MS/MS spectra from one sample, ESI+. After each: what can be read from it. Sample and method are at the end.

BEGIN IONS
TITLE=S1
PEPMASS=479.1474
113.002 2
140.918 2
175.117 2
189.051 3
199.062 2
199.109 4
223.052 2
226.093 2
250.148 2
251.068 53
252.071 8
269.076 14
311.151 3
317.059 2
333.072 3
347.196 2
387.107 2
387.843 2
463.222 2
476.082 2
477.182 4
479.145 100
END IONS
Ion formula C28H24NaO6+; adduct and structure open. This scan alone may not settle the call. Eluted at 6.0 min.
Peak formulas, by exact mass: m/z 189.051 C9H10NaO3+ | m/z 199.109 C12H16NaO+ | m/z 269.076 C14H14NaO4+ | m/z 479.145 C28H24NaO6+ precursor

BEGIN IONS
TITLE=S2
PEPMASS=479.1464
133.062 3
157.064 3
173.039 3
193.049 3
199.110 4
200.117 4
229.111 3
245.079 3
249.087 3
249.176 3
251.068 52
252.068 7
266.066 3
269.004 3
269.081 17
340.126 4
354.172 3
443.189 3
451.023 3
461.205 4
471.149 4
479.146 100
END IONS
Ion formula C28H24NaO6+; adduct and structure open. This scan alone may not settle the call. Eluted at 6.0 min.
Peak formulas, by exact mass: m/z 133.062 C7H10NaO+ | m/z 157.064 C11H9O+ | m/z 193.049 C10H9O4+ | m/z 249.087 C15H14NaO2+ | m/z 269.081 C16H13O4+ | m/z 479.146 C28H24NaO6+ precursor

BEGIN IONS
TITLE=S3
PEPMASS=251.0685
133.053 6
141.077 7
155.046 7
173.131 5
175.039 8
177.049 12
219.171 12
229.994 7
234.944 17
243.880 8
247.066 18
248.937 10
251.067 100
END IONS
Ion formula C14H12NaO3+; adduct and structure open. This ion alone may not settle the call. Eluted at 6.0 min.

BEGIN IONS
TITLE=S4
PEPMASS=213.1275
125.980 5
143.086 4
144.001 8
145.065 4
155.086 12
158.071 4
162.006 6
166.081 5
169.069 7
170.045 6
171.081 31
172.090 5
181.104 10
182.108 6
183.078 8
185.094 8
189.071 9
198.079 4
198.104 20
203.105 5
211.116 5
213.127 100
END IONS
Ion formula probably C15H17O+. Eluted at 6.0 min.

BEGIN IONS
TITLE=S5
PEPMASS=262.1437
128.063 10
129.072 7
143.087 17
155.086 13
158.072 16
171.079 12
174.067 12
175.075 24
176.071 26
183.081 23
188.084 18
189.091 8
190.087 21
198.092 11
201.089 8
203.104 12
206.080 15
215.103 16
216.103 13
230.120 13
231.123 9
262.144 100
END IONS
Ion formula probably C15H20NO3+. This scan alone may not settle the call. Eluted at 6.0 min.
Peak formulas, by exact mass: m/z 143.087 C11H11+ (C4H9NO3 lost) | m/z 155.086 C12H11+ (C3H9NO3 lost) | m/z 171.079 C12H11O+ (C3H9NO2 lost) | m/z 175.075 C11H11O2+ (C4H9NO lost) | m/z 176.071 C10H10NO2+ (C5H10O lost) | m/z 183.081 C13H11O+ (C2H9NO2 lost) | m/z 189.091 C12H13O2+ (C3H7NO lost) | m/z 190.087 C11H12NO2+ (C4H8O lost) | m/z 198.092 C13H12NO+ (C2H8O2 lost) | m/z 201.089 C13H13O2+ (C2H7NO lost) | m/z 206.080 C11H12NO3+ (C4H8 lost) | m/z 216.103 C13H14NO2+ (C2H6O lost) | m/z 262.144 C15H20NO3+ precursor

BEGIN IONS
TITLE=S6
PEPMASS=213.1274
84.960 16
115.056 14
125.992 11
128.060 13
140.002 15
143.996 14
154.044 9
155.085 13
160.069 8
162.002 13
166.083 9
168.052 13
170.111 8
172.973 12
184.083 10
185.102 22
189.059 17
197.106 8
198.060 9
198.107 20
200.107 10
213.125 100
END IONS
Ion formula probably C15H17O+. This scan alone may not settle the call. Much of the strong signal is not assigned to this ion. Eluted at 6.0 min.

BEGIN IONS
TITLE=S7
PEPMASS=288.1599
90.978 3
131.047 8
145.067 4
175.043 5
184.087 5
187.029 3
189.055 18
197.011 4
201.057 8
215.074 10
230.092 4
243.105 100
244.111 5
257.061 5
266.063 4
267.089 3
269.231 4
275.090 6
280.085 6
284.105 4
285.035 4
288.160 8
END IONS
Ion formula C17H22NO3+; adduct and structure open. This scan alone may not settle the call. Much of the strong signal is not assigned to this ion. Eluted at 6.1 min.

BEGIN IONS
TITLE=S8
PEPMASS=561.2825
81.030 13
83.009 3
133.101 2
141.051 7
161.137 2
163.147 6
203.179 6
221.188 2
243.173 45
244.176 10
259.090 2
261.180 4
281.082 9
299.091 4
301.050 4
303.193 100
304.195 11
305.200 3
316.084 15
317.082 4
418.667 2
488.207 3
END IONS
Ion formula probably C32H42NaO7+. Eluted at 6.2 min.
Peak formulas, by exact mass: m/z 81.030 C3H6NaO+ | m/z 141.051 C5H10NaO3+ | m/z 203.179 C15H23+ | m/z 281.082 C17H13O4+

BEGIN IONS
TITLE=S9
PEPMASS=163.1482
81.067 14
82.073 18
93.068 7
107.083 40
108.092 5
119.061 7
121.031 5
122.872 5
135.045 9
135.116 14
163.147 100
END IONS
Ion formula probably C12H19+. Eluted at 6.2 min.

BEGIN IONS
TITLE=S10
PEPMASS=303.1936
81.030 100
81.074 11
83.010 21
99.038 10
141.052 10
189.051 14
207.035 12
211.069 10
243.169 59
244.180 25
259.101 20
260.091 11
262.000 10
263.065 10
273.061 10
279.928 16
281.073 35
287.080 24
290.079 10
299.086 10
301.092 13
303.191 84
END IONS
Ion C17H28NaO3+, likely [M+Na]+ of C17H28O3; structure open. This scan alone may not settle the call. Eluted at 6.2 min.
Peak formulas, by exact mass: m/z 81.030 C3H6NaO+ | m/z 83.010 C2H4NaO2+ | m/z 141.052 C5H10NaO3+ (C12H18 lost) | m/z 189.051 C9H10NaO3+ (C8H18 lost) | m/z 243.169 C15H24NaO+ (C2H4O2 lost) | m/z 303.191 C17H28NaO3+ precursor

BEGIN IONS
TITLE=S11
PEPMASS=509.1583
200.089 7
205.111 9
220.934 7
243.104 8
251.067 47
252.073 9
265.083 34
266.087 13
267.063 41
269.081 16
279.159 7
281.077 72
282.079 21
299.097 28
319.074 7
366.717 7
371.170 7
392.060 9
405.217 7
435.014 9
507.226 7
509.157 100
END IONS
Ion C29H26NaO7+, likely [M+Na]+ of C29H26O7; structure open. This scan alone may not settle the call. Eluted at 6.2 min.
Peak formulas, by exact mass: m/z 251.067 C14H12NaO3+ | m/z 265.083 C15H14NaO3+ | m/z 269.081 C16H13O4+ | m/z 281.077 C15H14NaO4+ | m/z 509.157 C29H26NaO7+ precursor

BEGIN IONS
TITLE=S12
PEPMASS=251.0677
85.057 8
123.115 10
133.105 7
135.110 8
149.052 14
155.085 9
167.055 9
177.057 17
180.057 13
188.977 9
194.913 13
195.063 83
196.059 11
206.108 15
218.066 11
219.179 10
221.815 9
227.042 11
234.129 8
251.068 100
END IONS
Ion formula C14H12NaO3+; adduct and structure open. This ion alone may not settle the call. Much of the strong signal is not assigned to this ion. Eluted at 6.3 min.

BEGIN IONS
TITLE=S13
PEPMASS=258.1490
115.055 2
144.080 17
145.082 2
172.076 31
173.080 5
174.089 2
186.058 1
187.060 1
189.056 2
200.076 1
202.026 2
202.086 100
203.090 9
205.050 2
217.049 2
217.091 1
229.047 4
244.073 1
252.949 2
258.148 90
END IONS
Ion C16H20NO2+, likely [M+H]+ of C16H19NO2; structure open. Eluted at 6.3 min.
Candidates for C16H19NO2 [M+H]+, with the chance of each: 4-methoxy-1-methyl-3-(3-methylbut-2-enyl)quinolin-2-one, COc1c(CC=C(C)C)c(=O)n(C)c2ccccc12: 31% | none of these: 69%
Peak formulas, by exact mass: m/z 144.080 C10H10N+ (C6H10O2 lost) | m/z 172.076 C11H10NO+ (C5H10O lost) | m/z 202.086 C12H12NO2+ (C4H8 lost) | m/z 258.148 C16H20NO2+ precursor

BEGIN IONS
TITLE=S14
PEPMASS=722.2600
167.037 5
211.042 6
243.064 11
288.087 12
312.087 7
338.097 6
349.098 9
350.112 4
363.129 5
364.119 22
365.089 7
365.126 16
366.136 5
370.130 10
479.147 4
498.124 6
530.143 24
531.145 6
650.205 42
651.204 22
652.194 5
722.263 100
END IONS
Formula candidates: C41H40NO11+ (score 0.18, explains 96%). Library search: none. Eluted at 6.3 min.

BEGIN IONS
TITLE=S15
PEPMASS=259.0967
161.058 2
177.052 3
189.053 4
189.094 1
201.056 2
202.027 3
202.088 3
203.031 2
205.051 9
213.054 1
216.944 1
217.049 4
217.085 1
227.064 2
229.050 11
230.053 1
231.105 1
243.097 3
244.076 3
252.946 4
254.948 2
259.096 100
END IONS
Ion formula C15H15O4+; adduct and structure open. Eluted at 6.4 min.

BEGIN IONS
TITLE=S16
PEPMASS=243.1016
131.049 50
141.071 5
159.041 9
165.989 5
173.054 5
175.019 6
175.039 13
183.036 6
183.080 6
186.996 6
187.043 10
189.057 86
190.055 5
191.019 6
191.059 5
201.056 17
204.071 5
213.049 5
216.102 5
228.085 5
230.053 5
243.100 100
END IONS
Ion formula C15H15O3+; adduct and structure open. Eluted at 6.4 min.

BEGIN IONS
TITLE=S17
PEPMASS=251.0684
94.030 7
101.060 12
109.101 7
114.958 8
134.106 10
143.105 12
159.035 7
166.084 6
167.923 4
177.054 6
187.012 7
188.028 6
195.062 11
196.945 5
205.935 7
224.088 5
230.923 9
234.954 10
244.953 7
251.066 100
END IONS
Ion formula probably C14H12NaO3+. This ion alone may not settle the call. Eluted at 6.4 min.

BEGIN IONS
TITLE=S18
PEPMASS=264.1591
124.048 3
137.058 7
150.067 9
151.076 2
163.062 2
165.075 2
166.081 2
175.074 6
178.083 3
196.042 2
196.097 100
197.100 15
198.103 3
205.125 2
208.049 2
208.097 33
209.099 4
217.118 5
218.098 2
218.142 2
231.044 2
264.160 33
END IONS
Ion C15H22NO3+, likely [M+H]+ of C15H21NO3; structure open. Eluted at 6.4 min.
Peak formulas, by exact mass: m/z 175.074 C11H11O2+ (C4H11NO lost) | m/z 196.097 C10H14NO3+ (C5H8 lost) | m/z 208.097 C11H14NO3+ (C4H8 lost) | m/z 264.160 C15H22NO3+ precursor

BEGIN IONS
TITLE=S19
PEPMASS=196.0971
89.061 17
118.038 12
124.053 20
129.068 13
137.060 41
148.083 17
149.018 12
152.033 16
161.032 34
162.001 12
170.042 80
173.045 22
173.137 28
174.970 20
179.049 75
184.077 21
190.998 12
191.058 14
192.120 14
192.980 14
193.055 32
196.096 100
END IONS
Ion formula probably C10H14NO3+. Much of the strong signal is not assigned to this ion. Eluted at 6.5 min.

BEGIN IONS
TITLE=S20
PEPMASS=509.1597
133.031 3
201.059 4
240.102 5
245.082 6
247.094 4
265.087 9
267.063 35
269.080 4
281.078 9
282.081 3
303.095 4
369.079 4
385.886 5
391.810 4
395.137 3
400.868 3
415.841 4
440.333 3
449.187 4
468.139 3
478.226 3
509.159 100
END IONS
Ion formula probably C29H26NaO7+. This scan alone may not settle the call. Eluted at 6.5 min.
Peak formulas, by exact mass: m/z 245.082 C14H13O4+ | m/z 265.087 C17H13O3+ | m/z 281.078 C15H14NaO4+ | m/z 509.159 C29H26NaO7+ precursor

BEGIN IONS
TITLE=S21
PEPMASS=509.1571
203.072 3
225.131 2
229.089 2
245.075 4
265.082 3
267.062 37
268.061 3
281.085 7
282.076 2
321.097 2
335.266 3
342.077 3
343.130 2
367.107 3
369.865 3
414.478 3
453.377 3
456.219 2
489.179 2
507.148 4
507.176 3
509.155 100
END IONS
Ion formula probably C29H26NaO7+. This scan alone may not settle the call. Eluted at 6.5 min.
Peak formulas, by exact mass: m/z 265.082 C15H14NaO3+ | m/z 267.062 C14H12NaO4+ | m/z 321.097 C16H17O7+ (C13H9Na lost) | m/z 509.155 C29H26NaO7+ precursor

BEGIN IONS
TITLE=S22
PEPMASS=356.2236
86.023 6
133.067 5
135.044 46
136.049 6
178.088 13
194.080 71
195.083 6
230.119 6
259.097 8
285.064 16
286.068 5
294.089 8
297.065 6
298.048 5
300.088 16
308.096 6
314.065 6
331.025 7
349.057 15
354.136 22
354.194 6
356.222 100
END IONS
Ion formula probably C22H30NO3+. This scan alone may not settle the call. Eluted at 6.5 min.
Peak formulas, by exact mass: m/z 86.023 C3H4NO2+ | m/z 135.044 C8H7O2+ | m/z 194.080 C10H12NO3+ (C12H18 lost) | m/z 230.119 C14H16NO2+ (C8H14O lost) | m/z 356.222 C22H30NO3+ precursor

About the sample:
Organism or sample type: Citrus sinensis
Acquired on: maXis 4G
Preparation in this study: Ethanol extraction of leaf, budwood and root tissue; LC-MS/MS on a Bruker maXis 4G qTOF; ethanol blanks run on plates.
Disease rating: 0.5
Material: Roots
Genotype: rootstock Sour Orange
Setting: orchard grove
Extract: ethanol
Strain: Parson Brown scion
Dataset: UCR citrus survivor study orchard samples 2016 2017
